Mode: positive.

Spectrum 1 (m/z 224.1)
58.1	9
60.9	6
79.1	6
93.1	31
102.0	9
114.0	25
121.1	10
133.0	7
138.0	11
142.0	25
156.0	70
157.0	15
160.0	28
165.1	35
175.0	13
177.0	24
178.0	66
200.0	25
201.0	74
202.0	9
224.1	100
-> Best ion formula, uncertain: C12H18NO3+. The call may need more than this one scan. RT 4.5 min.

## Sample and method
MS platform: Q-Exactive plus
Run type: blank
Dataset: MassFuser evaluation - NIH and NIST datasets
